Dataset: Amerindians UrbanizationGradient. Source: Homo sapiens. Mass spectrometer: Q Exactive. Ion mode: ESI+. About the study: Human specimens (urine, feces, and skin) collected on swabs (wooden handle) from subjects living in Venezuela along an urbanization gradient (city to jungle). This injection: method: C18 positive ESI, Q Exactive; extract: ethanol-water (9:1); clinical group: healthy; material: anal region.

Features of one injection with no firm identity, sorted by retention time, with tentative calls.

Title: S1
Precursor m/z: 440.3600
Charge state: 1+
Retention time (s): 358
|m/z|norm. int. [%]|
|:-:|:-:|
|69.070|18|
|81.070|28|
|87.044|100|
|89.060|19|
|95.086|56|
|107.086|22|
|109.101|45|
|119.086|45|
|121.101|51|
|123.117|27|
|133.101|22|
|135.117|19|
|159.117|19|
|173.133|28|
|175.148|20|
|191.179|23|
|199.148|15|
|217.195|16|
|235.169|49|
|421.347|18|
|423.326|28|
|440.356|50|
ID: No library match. No formula scored well. Low-mass fragments fit 119.086 C9H11+, 95.086 C7H11+, 87.044 C4H7O2+.

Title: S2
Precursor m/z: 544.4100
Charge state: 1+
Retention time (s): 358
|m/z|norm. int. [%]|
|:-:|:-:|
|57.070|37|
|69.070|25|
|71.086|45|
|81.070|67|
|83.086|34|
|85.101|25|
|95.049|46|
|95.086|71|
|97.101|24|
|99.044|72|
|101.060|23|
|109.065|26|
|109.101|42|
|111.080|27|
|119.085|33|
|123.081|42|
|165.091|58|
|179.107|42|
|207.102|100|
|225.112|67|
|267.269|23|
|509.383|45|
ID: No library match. Candidate ion formulas, none certain: C32H54N3O4+, score 0.35. Low-mass fragments fit 95.086 C7H11+, 95.049 C6H7O+, 81.070 C6H9+.

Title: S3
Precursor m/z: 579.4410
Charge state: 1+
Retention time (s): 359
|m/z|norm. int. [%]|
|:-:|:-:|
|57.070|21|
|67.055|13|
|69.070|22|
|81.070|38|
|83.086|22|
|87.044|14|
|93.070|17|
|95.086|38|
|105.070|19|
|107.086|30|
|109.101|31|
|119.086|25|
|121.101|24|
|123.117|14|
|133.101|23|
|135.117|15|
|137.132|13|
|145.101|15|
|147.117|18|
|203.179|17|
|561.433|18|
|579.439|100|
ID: Composition C38H59O4+; not identified further. This scan alone may not settle the call. Confidence 0.96.

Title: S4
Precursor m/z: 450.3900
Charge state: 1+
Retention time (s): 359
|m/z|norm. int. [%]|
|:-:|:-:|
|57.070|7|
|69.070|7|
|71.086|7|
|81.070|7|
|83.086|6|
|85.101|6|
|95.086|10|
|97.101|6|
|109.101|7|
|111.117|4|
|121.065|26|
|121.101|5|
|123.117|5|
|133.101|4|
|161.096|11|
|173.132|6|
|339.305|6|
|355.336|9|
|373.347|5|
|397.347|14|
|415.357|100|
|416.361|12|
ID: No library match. No formula scored well. Low-mass fragments fit 109.101 C8H13+, 95.086 C7H11+, 57.070 C4H9+.

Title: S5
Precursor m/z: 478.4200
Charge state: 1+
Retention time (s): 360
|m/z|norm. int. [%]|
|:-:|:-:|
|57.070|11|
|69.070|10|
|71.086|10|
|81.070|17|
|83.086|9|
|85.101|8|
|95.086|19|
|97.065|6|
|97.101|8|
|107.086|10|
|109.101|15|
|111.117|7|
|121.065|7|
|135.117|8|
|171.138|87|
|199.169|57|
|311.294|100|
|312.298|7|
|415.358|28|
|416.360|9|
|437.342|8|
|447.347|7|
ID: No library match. No formula scored well. Low-mass fragments fit 109.101 C8H13+, 95.086 C7H11+, 81.070 C6H9+.

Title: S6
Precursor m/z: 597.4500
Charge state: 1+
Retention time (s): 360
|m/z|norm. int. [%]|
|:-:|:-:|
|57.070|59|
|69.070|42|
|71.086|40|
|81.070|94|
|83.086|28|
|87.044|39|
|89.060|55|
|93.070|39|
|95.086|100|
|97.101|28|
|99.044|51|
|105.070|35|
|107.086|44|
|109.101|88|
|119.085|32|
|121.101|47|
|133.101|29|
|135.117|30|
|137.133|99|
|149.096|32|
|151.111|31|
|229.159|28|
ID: Best ion formula, uncertain: C38H61O5+. Another ion of the same compound would help confirm this. Confidence 0.86.

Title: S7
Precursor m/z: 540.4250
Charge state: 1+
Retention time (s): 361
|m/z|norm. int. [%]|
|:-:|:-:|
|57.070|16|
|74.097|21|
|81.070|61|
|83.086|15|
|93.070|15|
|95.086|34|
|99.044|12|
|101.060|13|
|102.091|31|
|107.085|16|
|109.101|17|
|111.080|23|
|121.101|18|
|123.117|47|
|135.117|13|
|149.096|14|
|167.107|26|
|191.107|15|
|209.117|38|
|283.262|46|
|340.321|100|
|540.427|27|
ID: Likely formula C31H57NO6 ([M+H]+, ion C31H58NO6+). This scan alone may not settle the call. Confidence 0.88.
Candidates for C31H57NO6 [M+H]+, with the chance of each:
CCCCCCCCCCCCCCCC(=O)OCCN1C(C)(C)CC(OC(=O)CCC(=O)O)CC1(C)C (in silico), p=20%
something else, p=80%

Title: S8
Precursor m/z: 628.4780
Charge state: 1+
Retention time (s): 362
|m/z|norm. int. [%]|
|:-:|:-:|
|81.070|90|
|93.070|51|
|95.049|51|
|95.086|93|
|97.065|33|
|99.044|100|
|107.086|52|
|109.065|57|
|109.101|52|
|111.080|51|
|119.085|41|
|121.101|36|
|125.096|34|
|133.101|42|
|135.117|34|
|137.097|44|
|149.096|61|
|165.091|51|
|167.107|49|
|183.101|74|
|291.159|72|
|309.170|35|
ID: Best ion formula, uncertain: C35H66NO8+. Confidence 0.64.

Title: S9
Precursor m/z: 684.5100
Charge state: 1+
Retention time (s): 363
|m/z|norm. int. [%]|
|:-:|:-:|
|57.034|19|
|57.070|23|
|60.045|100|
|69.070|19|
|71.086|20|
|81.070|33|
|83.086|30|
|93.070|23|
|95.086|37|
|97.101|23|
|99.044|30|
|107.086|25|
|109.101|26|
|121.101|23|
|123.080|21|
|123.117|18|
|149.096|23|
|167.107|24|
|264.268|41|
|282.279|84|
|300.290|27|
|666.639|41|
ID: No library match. No formula scored well. Low-mass fragments fit 95.086 C7H11+, 81.070 C6H9+, 60.045 C2H6NO+.

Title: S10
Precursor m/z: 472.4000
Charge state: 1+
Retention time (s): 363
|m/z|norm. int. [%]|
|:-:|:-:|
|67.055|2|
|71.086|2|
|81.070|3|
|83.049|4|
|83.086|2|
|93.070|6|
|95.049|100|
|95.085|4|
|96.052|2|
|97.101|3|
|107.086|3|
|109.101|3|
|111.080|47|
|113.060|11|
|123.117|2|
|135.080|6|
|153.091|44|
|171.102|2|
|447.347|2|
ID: Best ion formula, uncertain: C27H54NO5+. This scan alone may not settle the call. Confidence 0.74.

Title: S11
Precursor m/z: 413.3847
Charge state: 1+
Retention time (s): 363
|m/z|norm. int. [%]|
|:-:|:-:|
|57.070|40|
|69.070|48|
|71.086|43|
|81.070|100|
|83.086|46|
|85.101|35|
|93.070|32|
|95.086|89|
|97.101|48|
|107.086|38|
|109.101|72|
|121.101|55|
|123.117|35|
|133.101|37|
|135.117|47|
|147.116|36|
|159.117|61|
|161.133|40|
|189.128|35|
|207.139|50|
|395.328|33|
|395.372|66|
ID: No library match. Candidate ion formulas, none certain: C23H49N4O2+, score 0.89. The first would be C23H48N4O2 as [M+H]+. Low-mass fragments fit 109.101 C8H13+, 95.086 C7H11+, 81.070 C6H9+.

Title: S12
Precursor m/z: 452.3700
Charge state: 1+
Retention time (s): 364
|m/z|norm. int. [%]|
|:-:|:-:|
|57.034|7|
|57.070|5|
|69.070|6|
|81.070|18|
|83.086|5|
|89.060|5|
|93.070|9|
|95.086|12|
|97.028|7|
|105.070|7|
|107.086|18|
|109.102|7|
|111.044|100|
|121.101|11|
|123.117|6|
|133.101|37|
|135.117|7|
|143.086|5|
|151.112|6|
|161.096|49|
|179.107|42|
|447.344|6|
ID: Best ion formula, uncertain: C27H50NO4+. Confidence 0.59.

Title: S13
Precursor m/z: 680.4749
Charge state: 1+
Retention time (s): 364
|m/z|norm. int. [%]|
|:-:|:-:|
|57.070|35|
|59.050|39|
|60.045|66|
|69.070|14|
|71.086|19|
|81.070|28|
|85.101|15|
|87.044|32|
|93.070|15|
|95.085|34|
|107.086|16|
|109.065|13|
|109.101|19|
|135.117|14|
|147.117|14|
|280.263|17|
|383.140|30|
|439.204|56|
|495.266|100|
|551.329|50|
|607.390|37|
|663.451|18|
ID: Best ion formula, uncertain: C42H67NO4P+. Confidence 0.65.

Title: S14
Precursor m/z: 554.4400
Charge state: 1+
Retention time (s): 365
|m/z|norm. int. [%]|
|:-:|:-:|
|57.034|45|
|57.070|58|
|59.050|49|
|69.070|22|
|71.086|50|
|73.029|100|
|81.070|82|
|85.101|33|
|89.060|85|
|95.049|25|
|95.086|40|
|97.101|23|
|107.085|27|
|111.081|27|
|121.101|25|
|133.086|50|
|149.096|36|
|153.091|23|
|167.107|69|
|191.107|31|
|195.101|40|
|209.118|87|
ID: Best ion formula, uncertain: C32H60NO6+. Another ion of the same compound would help confirm this. Confidence 0.75.

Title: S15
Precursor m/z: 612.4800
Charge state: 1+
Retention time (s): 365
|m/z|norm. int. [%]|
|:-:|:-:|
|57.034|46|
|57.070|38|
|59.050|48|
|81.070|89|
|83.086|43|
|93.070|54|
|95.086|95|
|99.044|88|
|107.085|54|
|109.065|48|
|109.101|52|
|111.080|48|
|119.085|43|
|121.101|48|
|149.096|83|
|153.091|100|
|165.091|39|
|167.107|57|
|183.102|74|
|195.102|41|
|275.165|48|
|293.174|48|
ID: Best ion formula, uncertain: C35H66NO7+. Confidence 0.56.

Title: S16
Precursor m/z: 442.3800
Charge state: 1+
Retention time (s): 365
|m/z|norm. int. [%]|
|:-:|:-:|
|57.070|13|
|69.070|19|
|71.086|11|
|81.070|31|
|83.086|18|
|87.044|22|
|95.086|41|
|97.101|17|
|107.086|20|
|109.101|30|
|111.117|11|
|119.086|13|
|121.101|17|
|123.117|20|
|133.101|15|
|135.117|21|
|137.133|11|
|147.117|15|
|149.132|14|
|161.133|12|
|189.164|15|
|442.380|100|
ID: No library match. Candidate ion formulas, none certain: C26H53NO2P+, score 0.23. Low-mass fragments fit 109.101 C8H13+, 95.086 C7H11+, 81.070 C6H9+.

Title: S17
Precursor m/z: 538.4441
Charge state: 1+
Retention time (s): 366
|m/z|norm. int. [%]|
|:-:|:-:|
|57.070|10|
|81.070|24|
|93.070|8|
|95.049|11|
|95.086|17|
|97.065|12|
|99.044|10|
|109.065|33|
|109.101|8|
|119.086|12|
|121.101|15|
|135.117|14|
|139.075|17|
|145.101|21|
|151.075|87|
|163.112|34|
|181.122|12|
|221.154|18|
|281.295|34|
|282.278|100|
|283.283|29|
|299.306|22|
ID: Best ion formula, uncertain: C32H60NO5+. This scan alone may not settle the call. Confidence 0.71.

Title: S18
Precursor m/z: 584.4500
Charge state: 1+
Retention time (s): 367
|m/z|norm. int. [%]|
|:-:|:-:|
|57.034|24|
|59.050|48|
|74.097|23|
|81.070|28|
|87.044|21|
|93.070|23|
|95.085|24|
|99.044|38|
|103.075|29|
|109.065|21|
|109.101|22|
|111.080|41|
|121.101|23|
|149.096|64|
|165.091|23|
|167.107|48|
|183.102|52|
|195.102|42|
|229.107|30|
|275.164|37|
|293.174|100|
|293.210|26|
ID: Best ion formula, uncertain: C33H62NO7+. Confidence 0.58.

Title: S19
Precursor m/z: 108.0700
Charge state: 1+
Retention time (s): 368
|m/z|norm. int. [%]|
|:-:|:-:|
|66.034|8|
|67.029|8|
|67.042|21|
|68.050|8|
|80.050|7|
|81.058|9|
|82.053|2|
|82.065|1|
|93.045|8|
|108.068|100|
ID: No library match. No formula scored well. Low-mass fragments fit 93.045 C5H5N2+, 68.050 C4H6N+, 67.029 C3H3N2+.

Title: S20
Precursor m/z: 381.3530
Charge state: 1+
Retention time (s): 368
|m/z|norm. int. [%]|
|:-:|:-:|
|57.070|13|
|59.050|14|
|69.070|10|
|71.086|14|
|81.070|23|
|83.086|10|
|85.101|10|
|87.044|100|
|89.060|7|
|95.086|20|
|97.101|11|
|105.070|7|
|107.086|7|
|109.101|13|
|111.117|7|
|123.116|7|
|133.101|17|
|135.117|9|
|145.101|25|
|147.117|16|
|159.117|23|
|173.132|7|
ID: Best ion formula, uncertain: C28H45+. May be an in-source fragment. Confidence 0.89.

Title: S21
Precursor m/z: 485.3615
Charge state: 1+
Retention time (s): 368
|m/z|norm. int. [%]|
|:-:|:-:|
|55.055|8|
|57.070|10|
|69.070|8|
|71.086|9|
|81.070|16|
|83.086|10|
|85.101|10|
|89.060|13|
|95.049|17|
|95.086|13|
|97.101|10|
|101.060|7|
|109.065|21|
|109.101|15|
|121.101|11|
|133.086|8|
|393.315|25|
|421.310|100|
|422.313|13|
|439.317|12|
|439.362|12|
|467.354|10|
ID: Best ion formula, uncertain: C29H50NaO4+. Another ion of the same compound would help confirm this. Confidence 0.64.

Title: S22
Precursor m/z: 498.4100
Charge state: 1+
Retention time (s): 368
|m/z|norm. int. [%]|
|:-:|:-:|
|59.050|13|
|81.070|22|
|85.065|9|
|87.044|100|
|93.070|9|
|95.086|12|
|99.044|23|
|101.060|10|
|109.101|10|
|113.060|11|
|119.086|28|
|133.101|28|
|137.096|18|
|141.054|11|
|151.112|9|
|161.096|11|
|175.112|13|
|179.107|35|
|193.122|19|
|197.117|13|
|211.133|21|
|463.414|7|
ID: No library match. No formula scored well. Low-mass fragments fit 119.086 C9H11+, 87.044 C4H7O2+, 81.070 C6H9+.
